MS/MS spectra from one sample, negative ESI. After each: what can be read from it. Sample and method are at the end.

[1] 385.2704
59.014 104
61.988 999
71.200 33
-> Best ion formula, uncertain: C20H37N2O5-. (p = 0.89). Collision energy 27.5.
Fragment ions: 59.014 C2H3O2-

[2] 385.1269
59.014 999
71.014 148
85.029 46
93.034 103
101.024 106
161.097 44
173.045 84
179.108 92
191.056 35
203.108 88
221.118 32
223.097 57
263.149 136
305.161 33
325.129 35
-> Small ions: 101.024 C4H5O3-, 93.034 C6H5O-, 71.014 C3H3O2-, 59.014 C2H3O2-. Collision energy 27.5.

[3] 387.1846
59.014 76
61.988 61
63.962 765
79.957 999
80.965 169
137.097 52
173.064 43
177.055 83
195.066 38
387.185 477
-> Small ions: 59.014 C2H3O2-. Tentative formulas, best first: C19H31O6S-, score 0.38. Collision energy 27.5.

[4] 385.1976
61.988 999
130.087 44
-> Best ion formula, uncertain: C18H29N2O7-. (p = 0.53). Collision energy 27.5.
Fragment ions: 130.087 C6H12NO2-

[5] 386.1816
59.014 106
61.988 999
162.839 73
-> Small ions: 59.014 C2H3O2-. Tentative formulas, best first: C18H28NO8-, score 0.80. Collision energy 27.5.

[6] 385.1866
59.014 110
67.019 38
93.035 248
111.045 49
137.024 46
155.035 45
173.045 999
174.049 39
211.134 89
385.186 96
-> Best ion formula, uncertain: C19H29O8-. (p = 0.51). Collision energy 27.5.
Fragment ions: 59.014 C2H3O2-; 93.035 C6H5O-; 111.045 C6H7O2-; 137.024 C7H5O3-; 155.035 C7H7O4-; 173.045 C7H9O5-; 211.134 C12H19O3-; 385.186 C19H29O8- (precursor)

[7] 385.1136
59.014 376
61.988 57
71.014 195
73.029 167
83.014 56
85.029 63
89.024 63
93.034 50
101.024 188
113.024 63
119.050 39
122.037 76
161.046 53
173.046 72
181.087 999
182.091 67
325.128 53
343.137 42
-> Best ion formula, uncertain: C17H21O10-. (p = 0.83). Collision energy 27.5.
Fragment ions: 59.014 C2H3O2-; 71.014 C3H3O2-; 73.029 C3H5O2-; 83.014 C4H3O2-; 85.029 C4H5O2-; 89.024 C3H5O3-; 93.034 C6H5O-; 101.024 C4H5O3-; 113.024 C5H5O3-; 161.046 C6H9O5-; 173.046 C7H9O5-; 181.087 C10H13O3-

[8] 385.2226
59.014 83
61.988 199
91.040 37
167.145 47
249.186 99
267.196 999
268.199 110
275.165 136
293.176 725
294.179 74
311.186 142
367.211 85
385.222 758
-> Ion formula C20H33O7-; adduct and structure open. Collision energy 27.5.

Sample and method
Organism listed for the study: Calystegia hederacea
Instrument: Q Exactive
Study: Reference metabolome of Calystegia hederacea, several tissues, redundant spectra removed
